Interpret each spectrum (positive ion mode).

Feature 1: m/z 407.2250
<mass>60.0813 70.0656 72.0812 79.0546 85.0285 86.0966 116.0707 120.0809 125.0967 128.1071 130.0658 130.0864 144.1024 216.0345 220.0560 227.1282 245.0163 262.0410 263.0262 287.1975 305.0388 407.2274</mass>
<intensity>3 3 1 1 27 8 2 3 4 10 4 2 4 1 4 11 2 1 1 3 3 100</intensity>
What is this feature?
Low-mass fragments fit 144.1024 C7H14NO2+, 130.0864 C6H12NO2+, 128.1071 C7H14NO+, 120.0809 C8H10N+, 116.0707 C5H10NO2+, 86.0966 C5H12N+, 85.0285 C4H5O2+, 79.0546 C6H7+, 70.0656 C4H8N+, 60.0813 C3H10N+. It comes off at 160 s.

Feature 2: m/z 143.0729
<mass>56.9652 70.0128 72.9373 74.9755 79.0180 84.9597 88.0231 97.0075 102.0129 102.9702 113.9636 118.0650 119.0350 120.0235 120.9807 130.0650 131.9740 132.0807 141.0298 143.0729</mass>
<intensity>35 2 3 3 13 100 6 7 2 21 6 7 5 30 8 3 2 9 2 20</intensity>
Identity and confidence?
Not annotated. It comes off at 163 s.

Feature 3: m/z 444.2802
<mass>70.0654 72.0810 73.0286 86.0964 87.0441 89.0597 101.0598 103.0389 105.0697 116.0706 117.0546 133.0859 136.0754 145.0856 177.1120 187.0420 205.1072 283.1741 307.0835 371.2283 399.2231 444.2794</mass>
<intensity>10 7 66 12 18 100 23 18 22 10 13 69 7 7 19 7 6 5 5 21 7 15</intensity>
<ann>"" "" "C3H5O2+" "" "C4H7O2+" "C4H9O2+" "C5H9O2+" "C4H7O3+" "C8H9+" "" "C5H9O3+" "" "" "C7H13O3+" "C8H17O4+" "" "C9H17O5+" "C12H27O7+" "" "C16H35O9+" "C17H35O10+" "precursor"</ann>
What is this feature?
Ion C19H42NO10+, likely [M+NH4]+ of C19H38O10; structure open. It comes off at 166 s.
Chance of each structure for C19H38O10 [M+NH4]+: CCOC(=O)CCOCCOCCOCCOCCOCCOCCOCCO, p=43%; OCCOCCOCCOCCOCCOCCOCCOCCOCC1CO1, p=5%; other, p=52%

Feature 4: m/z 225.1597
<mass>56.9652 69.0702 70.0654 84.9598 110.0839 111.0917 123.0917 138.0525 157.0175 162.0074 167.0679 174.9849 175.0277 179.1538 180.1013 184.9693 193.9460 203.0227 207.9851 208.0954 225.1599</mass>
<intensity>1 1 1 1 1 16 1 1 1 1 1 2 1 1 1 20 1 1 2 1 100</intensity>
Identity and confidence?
Ion formula C12H21N2O2+; adduct and structure open. A better scan would help confirm this. It comes off at 157 s.

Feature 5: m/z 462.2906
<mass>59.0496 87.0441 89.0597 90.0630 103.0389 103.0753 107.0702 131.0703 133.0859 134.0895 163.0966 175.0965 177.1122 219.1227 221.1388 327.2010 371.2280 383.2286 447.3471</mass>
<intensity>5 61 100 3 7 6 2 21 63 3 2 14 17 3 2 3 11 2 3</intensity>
<ann>"C3H7O+" "C4H7O2+" "C4H9O2+" "" "C4H7O3+" "C5H11O2+" "" "C6H11O3+" "" "" "" "C8H15O4+" "C8H17O4+" "" "" "" "C16H35O9+" "" ""</ann>
What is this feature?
[M+NH4]+ of C19H40O11; a weak lead is OCCOCCOCCOCCOCCOCCOCCOCCOCCOCO or something close to it. It comes off at 158 s.

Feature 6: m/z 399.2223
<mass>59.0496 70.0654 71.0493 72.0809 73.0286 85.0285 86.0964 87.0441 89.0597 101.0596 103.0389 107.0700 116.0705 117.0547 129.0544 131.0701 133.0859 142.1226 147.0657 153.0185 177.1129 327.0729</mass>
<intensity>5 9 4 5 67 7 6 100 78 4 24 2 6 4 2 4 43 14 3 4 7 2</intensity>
<ann>"C3H7O+" "" "" "" "C3H5O2+" "C4H5O2+" "" "C4H7O2+" "C4H9O2+" "" "C4H7O3+" "" "" "" "" "" "" "" "" "" "C8H17O4+" ""</ann>
Identity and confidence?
Ion C17H35O10+, likely [M+H]+ of C17H34O10; structure open. Likely class: Carboxylic acids and derivatives. It comes off at 166 s.
Chance of each structure for C17H34O10 [M+H]+: O=C(O)CCOCCOCCOCCOCCOCCOCCOCCO, p=17%; COC(=O)COCCOCCOCCOCCOCCOCCOCCO, p=13%; O=COCCOCCOCCOCCOCCOCCOCCOCCO (in silico), p=12%; other, p=58%

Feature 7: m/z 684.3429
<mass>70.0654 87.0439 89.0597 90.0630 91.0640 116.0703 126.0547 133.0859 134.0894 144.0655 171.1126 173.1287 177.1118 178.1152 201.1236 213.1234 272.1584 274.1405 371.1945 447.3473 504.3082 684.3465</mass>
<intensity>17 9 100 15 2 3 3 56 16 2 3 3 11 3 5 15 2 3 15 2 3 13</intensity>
<ann>"C4H8N+" "C4H7O2+" "C4H9O2+" "" "" "" "" "" "" "" "" "" "C8H17O4+" "" "" "" "" "" "C18H29NO7+•" "" "" "precursor"</ann>
Annotation?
Best ion formula, uncertain: C28H55NNaO16+. This ion alone may not settle the call. It comes off at 158 s.

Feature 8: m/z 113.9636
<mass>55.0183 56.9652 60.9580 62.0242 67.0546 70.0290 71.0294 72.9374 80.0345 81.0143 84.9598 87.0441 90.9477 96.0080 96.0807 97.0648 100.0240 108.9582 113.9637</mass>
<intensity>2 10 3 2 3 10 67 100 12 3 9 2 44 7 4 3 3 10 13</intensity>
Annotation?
Reads as iron adduct ion (FeC2H4NO+). A better scan would help confirm this. It comes off at 165 s.

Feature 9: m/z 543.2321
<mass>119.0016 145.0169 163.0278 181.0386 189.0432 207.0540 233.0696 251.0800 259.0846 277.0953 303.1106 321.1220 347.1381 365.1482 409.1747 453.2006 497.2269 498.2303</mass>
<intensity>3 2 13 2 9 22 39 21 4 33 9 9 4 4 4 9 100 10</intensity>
<ann>"" "" "" "" "" "" "" "" "" "C15H14N2NaO2+" "C17H16N2NaO2+" "" "" "" "" "" "C25H34N2NaO7+" ""</ann>
Identity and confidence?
Best ion formula, uncertain: C26H36N2NaO9+. This ion alone may not settle the call. It comes off at 163 s.

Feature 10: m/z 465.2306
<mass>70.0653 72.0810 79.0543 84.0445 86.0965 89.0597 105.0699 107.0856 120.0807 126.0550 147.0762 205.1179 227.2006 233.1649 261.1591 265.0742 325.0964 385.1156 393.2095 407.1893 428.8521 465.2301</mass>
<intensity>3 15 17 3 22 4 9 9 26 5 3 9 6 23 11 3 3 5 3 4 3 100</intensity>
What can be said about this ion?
Low-mass fragments fit 147.0762 C5H11N2O3+, 126.0550 C6H8NO2+, 120.0807 C8H10N+, 107.0856 C8H11+, 105.0699 C8H9+, 89.0597 C4H9O2+, 86.0965 C5H12N+, 84.0445 C4H6NO+, 79.0543 C6H7+, 72.0810 C4H10N+, 70.0653 C4H8N+. It comes off at 166 s.

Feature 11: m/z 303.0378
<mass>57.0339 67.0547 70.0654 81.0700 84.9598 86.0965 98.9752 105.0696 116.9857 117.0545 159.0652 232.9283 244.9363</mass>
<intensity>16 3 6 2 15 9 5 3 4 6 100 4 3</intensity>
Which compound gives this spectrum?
Low-mass fragments fit 159.0652 C7H11O4+, 117.0545 C5H9O3+, 86.0965 C5H12N+, 70.0654 C4H8N+, 57.0339 C3H5O+. Tentative formulas, best first: C10H12N2O7P+ (score 0.16, explains 65%); C11H12ClN2O6+ (score 0.12, explains 65%). It comes off at 168 s.

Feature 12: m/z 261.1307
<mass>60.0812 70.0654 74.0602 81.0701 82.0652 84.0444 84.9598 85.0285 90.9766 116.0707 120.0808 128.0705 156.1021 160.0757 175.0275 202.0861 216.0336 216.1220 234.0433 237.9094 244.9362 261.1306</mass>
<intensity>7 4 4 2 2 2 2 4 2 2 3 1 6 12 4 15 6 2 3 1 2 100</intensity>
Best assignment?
Low-mass fragments fit 156.1021 C8H14NO2+, 128.0705 C6H10NO2+, 120.0808 C8H10N+, 116.0707 C5H10NO2+, 84.0444 C4H6NO+, 82.0652 C5H8N+, 81.0701 C6H9+, 74.0602 C3H8NO+, 70.0654 C4H8N+, 60.0812 C3H10N+. It comes off at 159 s.

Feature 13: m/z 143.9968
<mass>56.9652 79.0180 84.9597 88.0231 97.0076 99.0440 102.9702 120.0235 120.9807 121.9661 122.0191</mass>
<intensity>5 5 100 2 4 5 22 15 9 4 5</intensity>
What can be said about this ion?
Reads as inorganic or metal-containing ion. A better scan would help confirm this. It comes off at 157 s.

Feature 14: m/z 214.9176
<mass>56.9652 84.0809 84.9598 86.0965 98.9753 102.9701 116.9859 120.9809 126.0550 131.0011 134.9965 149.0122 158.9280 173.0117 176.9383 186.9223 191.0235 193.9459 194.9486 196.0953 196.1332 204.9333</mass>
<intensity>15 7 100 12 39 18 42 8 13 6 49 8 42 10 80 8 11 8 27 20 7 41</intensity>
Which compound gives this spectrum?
No annotation. It comes off at 167 s.

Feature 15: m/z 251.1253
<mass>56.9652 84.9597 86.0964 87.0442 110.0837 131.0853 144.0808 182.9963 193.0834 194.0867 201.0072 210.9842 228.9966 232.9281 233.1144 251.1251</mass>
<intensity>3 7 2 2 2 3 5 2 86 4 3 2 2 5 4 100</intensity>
<ann>"" "" "" "" "" "" "" "" "C9H14NaO3+" "" "" "" "" "" "C12H18NaO3+" "precursor"</ann>
What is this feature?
Ion C12H20NaO4+, likely [M+Na]+ of C12H20O4; structure open. It comes off at 159 s.

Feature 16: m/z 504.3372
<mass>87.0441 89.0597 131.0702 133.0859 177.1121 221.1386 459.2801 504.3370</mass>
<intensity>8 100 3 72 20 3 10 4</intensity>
<ann>"C4H7O2+" "C4H9O2+" "" "" "C8H17O4+" "" "C20H43O11+" "precursor"</ann>
Identity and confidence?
Tentatively CCOCCOCCOCCOCCOCCOCCOCCOCCOCCOCCO (C22H46O11, [M+NH4]+). Likely class: Organooxygen compounds. It comes off at 162 s.
Chance of each structure for C22H46O11 [M+NH4]+: CCOCCOCCOCCOCCOCCOCCOCCOCCOCCOCCO, p=64%; OCCOCCOCCOCCOCCCCOCCOCCOCCOCCOCCO, p=3%; other, p=33%

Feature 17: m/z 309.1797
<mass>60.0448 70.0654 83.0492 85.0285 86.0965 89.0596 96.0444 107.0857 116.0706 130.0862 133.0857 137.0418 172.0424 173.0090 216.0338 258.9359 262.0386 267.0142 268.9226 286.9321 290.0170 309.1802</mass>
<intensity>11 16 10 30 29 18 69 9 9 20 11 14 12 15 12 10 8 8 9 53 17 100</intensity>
<ann>"C2H6NO+" "C4H8N+" "C5H7O+" "C4H5O2+" "C5H12N+" "" "C5H6NO+" "C8H11+" "C5H10NO2+" "C6H12NO2+" "" "" "" "" "" "" "" "" "" "" "" "precursor"</ann>
What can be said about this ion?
Best ion formula, uncertain: C16H25N2O4+. A better scan would help confirm this. It comes off at 161 s.

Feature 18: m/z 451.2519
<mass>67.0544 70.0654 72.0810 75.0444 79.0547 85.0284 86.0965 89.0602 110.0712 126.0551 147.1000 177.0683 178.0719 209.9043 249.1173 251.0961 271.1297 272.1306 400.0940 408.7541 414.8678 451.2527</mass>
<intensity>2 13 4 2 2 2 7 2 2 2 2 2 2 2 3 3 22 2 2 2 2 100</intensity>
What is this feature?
Low-mass fragments fit 126.0551 C6H8NO2+, 110.0712 C5H8N3+, 89.0602 C4H9O2+, 86.0965 C5H12N+, 85.0284 C4H5O2+, 79.0547 C6H7+, 75.0444 C3H7O2+, 72.0810 C4H10N+, 70.0654 C4H8N+, 67.0544 C5H7+. It comes off at 168 s.

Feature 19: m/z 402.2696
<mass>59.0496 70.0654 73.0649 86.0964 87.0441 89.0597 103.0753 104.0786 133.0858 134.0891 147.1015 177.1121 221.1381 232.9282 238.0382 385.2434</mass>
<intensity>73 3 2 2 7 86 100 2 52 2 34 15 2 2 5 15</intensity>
<ann>"C3H7O+" "" "" "" "C4H7O2+" "C4H9O2+" "C5H11O2+" "" "" "" "C7H15O3+" "C8H17O4+" "" "" "" "C17H37O9+"</ann>
What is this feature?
Tentatively COCCOCCOCCOCCOCCOCCOCCOCCO (C17H36O9, [M+NH4]+). Likely class: Organooxygen compounds. It comes off at 165 s.
Chance of each structure for C17H36O9 [M+NH4]+: COCCOCCOCCOCCOCCOCCOCCOCCO, p=70%; other, p=30%

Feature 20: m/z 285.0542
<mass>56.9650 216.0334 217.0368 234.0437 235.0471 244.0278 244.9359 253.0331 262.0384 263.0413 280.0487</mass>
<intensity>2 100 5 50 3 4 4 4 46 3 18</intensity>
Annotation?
Reads as calcium adduct ion (CaC13H13N2O3+). It comes off at 162 s.

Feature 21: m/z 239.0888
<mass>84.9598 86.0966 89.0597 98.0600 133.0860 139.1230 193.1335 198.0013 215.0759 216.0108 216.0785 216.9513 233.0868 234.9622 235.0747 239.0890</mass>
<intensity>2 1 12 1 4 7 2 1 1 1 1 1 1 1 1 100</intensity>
<ann>"" "" "C4H9O2+" "" "" "" "" "" "" "" "" "" "" "" "" "precursor"</ann>
Best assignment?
Tentatively Lactone G (AA-DEG), O=C1CCCCC(=O)OCCOCCO1 (C10H16O5, [M+Na]+). This ion alone may not settle the call. It comes off at 155 s.

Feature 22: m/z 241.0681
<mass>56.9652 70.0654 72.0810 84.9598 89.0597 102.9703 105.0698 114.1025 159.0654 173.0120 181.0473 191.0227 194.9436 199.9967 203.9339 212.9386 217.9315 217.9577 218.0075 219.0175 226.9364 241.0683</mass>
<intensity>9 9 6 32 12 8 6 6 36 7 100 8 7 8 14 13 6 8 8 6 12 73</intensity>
<ann>"" "" "" "" "C4H9O2+" "" "C8H9+" "" "C7H11O4+" "" "C7H10NaO4+" "" "" "" "" "" "" "" "" "" "" "precursor"</ann>
What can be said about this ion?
Tentatively triacetin, CC(=O)OCC(COC(C)=O)OC(C)=O (C9H14O6, [M+Na]+). It comes off at 167 s.
Chance of each structure for C9H14O6 [M+Na]+: triacetin, CC(=O)OCC(COC(C)=O)OC(C)=O, p=58%; dimethyl 3-acetyloxypentanedioate, COC(=O)CC(CC(=O)OC)OC(C)=O, p=4%; CC(=O)OCCC(O)C(=O)COC(C)=O (in silico), p=3%; other, p=35%

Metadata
Organism: Homo sapiens
MS platform: Q Exactive
Study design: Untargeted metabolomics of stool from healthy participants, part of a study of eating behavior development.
This injection: material: stool; clinical group: healthy; extract: ethanol-water (9:1); method: C18 RP-UHPLC, Q Exactive, positive mode
Data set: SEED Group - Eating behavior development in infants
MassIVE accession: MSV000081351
